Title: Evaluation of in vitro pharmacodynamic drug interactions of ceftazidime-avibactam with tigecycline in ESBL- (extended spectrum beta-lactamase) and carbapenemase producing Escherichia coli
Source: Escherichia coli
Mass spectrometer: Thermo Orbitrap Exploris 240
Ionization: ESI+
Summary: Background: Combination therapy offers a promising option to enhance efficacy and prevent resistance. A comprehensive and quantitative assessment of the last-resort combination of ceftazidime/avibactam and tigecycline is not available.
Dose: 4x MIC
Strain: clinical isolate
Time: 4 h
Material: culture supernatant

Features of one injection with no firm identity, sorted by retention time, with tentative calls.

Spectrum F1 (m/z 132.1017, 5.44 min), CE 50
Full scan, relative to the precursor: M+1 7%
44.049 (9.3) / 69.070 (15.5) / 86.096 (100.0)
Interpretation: [M+H]+ of C6H13NO2; probably Leucine, CC(C)CC(N)C(=O)O or a near isomer. Estimated probability 0.79.
Assigned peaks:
m/z 44.049 C2H6N+
m/z 69.070 C5H9+
m/z 86.096 C5H12N+
Possible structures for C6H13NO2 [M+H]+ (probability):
Leucine, CC(C)CC(N)C(=O)O, p=0.41
none of these, p=0.59

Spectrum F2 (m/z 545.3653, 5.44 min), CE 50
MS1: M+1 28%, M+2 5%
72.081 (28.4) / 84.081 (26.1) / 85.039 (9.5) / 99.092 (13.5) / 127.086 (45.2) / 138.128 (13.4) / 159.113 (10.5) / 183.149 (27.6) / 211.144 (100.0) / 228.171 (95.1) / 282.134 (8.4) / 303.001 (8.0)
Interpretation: Ranked ion formulas (unconfirmed): C25H49N6O7+ (score 0.15, explains 89%). Small ions: 159.113 C7H15N2O2+, 138.128 C9H16N+, 127.086 C6H11N2O+, 85.039 C3H5N2O+, 84.081 C5H10N+, 72.081 C4H10N+. Often a marker: 84.081 (lysine or pipecolate immonium); isomers are possible.

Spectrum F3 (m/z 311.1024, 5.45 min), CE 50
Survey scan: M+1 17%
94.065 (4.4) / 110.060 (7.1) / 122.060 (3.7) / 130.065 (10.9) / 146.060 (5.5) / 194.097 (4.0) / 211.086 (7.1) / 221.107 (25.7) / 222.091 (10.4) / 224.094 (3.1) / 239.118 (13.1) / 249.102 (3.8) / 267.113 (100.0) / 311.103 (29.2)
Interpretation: Likely formula C17H14N2O4 ([M+H]+, ion C17H15N2O4+). Estimated probability 0.73.
Assigned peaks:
m/z 94.065 C6H8N+
m/z 110.060 C6H8NO+
m/z 130.065 C9H8N+
m/z 146.060 C9H8NO+
m/z 211.086 C13H11N2O+
m/z 221.107 C15H13N2+
m/z 222.091 C15H12NO+
m/z 239.118 C15H15N2O+
m/z 267.113 C16H15N2O2+
m/z 311.103 precursor

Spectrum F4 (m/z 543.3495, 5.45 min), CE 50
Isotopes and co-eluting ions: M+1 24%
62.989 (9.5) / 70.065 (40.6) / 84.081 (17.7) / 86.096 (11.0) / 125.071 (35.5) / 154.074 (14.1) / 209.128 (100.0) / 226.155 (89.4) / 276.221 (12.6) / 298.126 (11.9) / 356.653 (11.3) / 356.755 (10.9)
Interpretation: Ranked ion formulas (unconfirmed): C23H52N4O8P+ (score 0.32, explains 84%); C27H52N4O3PS+ (score 0.20, explains 84%). Small ions: 125.071 C6H9N2O+, 86.096 C5H12N+, 84.081 C5H10N+, 70.065 C4H8N+. Often a marker: 84.081 (lysine or pipecolate immonium), 70.065 (proline immonium); isomers are possible.

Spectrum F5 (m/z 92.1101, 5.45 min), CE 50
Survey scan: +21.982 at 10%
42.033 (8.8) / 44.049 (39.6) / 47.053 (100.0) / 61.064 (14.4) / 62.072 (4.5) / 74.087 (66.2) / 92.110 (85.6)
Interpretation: Losses from the precursor: C2H7N to 47.053.

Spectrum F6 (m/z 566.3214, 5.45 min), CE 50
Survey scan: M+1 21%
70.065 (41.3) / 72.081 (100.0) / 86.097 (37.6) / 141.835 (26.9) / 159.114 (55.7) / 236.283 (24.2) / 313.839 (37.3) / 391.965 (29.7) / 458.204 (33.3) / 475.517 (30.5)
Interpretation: Small ions: 72.081 C4H10N+, 70.065 C4H8N+. Often a marker: 70.065 (proline immonium); isomers are possible.

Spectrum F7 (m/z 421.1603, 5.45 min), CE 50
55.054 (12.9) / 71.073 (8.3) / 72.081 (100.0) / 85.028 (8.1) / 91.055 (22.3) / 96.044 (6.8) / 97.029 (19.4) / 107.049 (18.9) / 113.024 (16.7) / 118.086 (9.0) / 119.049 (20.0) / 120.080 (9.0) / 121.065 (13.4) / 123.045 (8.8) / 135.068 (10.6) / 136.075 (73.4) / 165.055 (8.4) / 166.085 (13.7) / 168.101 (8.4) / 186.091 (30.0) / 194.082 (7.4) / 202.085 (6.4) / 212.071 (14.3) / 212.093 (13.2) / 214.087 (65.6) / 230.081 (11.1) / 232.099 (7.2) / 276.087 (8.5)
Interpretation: Small ions: 136.075 C8H10NO+, 121.065 C8H9O+, 118.086 C5H12NO2+, 107.049 C7H7O+, 97.029 C5H5O2+, 96.044 C5H6NO+, 91.055 C7H7+, 85.028 C4H5O2+, 72.081 C4H10N+, 55.054 C4H7+. Often a marker: 136.075 (tyrosine immonium), 91.055 (benzyl or tropylium); isomers are possible.

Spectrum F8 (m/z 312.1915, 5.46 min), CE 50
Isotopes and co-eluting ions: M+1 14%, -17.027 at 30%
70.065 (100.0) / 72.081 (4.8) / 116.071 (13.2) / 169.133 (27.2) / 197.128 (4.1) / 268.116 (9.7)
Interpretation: Tentatively Pro-Val-Pro, CC(C)C(NC(=O)C1CCCN1)C(=O)N1CCCC1C(=O)O or a related isomer (C15H25N3O4, [M+H]+). Estimated probability 0.64.
Assigned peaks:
m/z 70.065 C4H8N+
m/z 72.081 C4H10N+
m/z 116.071 C5H10NO2+
m/z 169.133 C9H17N2O+
m/z 197.128 C10H17N2O2+
Possible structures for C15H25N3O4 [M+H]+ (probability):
Pro-Val-Pro, CC(C)C(NC(=O)C1CCCN1)C(=O)N1CCCC1C(=O)O, p=0.64
Val-pro-pro, CC(C)C(N)C(=O)N1CCCC1C(=O)N1CCCC1C(=O)O, p=0.06
none of these, p=0.30

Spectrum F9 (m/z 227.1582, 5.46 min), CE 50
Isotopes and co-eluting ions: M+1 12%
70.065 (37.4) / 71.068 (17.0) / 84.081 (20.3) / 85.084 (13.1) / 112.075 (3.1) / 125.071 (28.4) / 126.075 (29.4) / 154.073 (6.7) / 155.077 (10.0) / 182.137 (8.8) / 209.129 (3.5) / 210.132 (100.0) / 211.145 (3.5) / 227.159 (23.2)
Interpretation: Composition C11H20N3O2+; not identified further. What was isolated is the M+1 isotope of that ion.

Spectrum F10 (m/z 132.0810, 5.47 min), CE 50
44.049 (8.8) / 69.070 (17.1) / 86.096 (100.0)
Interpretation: Best ion formula, uncertain: C9H10N+. May be an in-source fragment. Some main peaks are unassigned, so the spectrum may be mixed. The spectrum may be mixed.

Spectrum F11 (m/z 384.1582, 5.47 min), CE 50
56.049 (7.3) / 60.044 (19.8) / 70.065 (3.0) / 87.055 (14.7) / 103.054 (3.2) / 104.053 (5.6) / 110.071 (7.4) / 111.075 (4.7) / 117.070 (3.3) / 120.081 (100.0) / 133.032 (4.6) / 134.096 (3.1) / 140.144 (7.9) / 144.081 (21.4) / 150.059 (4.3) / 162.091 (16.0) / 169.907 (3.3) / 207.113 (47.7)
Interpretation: [M+H]+ of C17H25N3O5S; probably Ser-Phe-Met, CSCCC(NC(=O)C(Cc1ccccc1)NC(=O)C(N)CO)C(=O)O or a near isomer. Estimated probability 0.72.
Assigned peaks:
m/z 56.049 C3H6N+
m/z 60.044 C2H6NO+
m/z 87.055 C3H7N2O+
m/z 104.053 C4H10NS+
m/z 110.071 C5H8N3+
m/z 120.081 C8H10N+
m/z 133.032 C5H9O2S+
m/z 140.144 C9H18N+
m/z 144.081 C10H10N+
m/z 150.059 C5H12NO2S+
m/z 162.091 C10H12NO+
m/z 207.113 C11H15N2O2+
Possible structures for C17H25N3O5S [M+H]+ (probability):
Ser-Phe-Met, CSCCC(NC(=O)C(Cc1ccccc1)NC(=O)C(N)CO)C(=O)O, p=0.72
Phe-Ser-Met, CSCCC(NC(=O)C(CO)NC(=O)C(N)Cc1ccccc1)C(=O)O, p=0.07
none of these, p=0.21

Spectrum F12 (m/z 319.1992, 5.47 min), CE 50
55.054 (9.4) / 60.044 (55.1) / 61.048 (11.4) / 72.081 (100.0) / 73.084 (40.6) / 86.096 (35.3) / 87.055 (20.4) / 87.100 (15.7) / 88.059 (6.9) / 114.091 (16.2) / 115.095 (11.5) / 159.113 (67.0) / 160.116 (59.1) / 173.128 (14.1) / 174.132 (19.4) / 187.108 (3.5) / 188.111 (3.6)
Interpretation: Small ions: 173.128 C8H17N2O2+, 159.113 C7H15N2O2+, 114.091 C6H12NO+, 87.055 C3H7N2O+, 86.096 C5H12N+, 72.081 C4H10N+, 60.044 C2H6NO+, 55.054 C4H7+. Often a marker: 86.096 (leucine or isoleucine immonium); isomers are possible. The spectrum may be mixed.

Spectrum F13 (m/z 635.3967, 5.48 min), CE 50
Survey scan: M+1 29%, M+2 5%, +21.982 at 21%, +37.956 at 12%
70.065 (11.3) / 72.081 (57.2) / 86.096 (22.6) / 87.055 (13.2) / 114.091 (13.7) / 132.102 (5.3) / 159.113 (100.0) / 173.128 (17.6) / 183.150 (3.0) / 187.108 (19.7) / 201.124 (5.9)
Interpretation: Likely formula C14H27N3O5 ([2M+H]+, ion C28H55N6O10+). This ion alone may not settle the call. Estimated probability 0.88.
Assigned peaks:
m/z 70.065 C4H8N+
m/z 72.081 C4H10N+
m/z 86.096 C5H12N+
m/z 87.055 C3H7N2O+
m/z 114.091 C6H12NO+
m/z 132.102 C6H14NO2+
m/z 159.113 C7H15N2O2+
m/z 173.128 C8H17N2O2+
m/z 187.108 C8H15N2O3+
m/z 201.124 C9H17N2O3+

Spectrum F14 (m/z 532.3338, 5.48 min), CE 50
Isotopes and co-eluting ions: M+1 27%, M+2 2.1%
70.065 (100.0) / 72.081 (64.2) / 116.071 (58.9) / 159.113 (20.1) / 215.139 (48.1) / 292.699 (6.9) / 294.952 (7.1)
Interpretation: Ranked ion formulas (unconfirmed): C24H46N5O8+ (score 0.09, explains 88%). Small ions: 159.113 C7H15N2O2+, 116.071 C5H10NO2+, 72.081 C4H10N+, 70.065 C4H8N+. Often a marker: 70.065 (proline immonium); isomers are possible.

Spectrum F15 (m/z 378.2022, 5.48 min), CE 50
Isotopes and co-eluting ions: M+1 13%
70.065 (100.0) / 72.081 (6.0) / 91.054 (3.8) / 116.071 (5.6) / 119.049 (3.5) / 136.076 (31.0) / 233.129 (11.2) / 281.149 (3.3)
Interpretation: Tentatively Pro-Tyr-Val, CC(C)C(NC(=O)C(Cc1ccc(O)cc1)NC(=O)C1CCCN1)C(=O)O or a related isomer (C19H27N3O5, [M+H]+). Estimated probability 0.52.
Assigned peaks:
m/z 70.065 C4H8N+
m/z 72.081 C4H10N+
m/z 116.071 C5H10NO2+
m/z 136.076 C8H10NO+
m/z 233.129 C13H17N2O2+
Possible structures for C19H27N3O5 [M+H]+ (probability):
Pro-Tyr-Val, CC(C)C(NC(=O)C(Cc1ccc(O)cc1)NC(=O)C1CCCN1)C(=O)O, p=0.20
Val-Tyr-Pro, CC(C)C(N)C(=O)NC(Cc1ccc(O)cc1)C(=O)N1CCCC1C(=O)O, p=0.07
Tyr-Val-Pro, CC(C)C(NC(=O)C(N)Cc1ccc(O)cc1)C(=O)N1CCCC1C(=O)O, p=0.06
none of these, p=0.67

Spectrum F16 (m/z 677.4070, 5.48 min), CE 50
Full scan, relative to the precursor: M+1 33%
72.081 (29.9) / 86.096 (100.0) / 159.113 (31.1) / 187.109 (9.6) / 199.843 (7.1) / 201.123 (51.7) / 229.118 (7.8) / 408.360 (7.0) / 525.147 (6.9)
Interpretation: Ranked ion formulas (unconfirmed): C40H58N2O5P+ (score 0.28, explains 80%); C30H57N6O11+ (score 0.21, explains 80%). Small ions: 159.113 C7H15N2O2+, 86.096 C5H12N+, 72.081 C4H10N+. Often a marker: 86.096 (leucine or isoleucine immonium); isomers are possible.

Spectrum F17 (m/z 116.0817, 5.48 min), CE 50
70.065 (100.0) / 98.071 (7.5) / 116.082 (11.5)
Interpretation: Likely formula C4H9N3O ([M+H]+, ion C4H10N3O+). The spectrum may be mixed.

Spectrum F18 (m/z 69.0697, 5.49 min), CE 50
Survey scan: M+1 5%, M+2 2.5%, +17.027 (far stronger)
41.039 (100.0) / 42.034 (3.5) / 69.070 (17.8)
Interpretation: Composition C5H9+; not identified further. Estimated probability 0.92.
Assigned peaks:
m/z 41.039 C3H5+
m/z 69.070 precursor
Possible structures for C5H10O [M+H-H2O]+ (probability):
2-methyl-3-buten-2-ol, C=CC(C)(C)O, p=0.16
1-methylcyclobutan-1-ol, CC1(O)CCC1, p=0.03
none of these, p=0.81

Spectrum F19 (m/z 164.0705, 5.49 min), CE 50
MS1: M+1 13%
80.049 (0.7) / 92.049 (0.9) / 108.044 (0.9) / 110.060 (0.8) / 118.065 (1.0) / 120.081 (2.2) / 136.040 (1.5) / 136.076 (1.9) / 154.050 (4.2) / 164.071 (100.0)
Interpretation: Composition C9H10NO2+; not identified further. Estimated probability 1.00.
Assigned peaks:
m/z 80.049 C5H6N+
m/z 92.049 C6H6N+
m/z 108.044 C6H6NO+
m/z 110.060 C6H8NO+
m/z 118.065 C8H8N+
m/z 120.081 C8H10N+
m/z 136.040 C7H6NO2+
m/z 136.076 C8H10NO+
m/z 164.071 precursor
Possible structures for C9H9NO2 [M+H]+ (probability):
2-cyclopropylpyridine-4-carboxylic acid, O=C(O)c1ccnc(C2CC2)c1, p=0.19
none of these, p=0.81
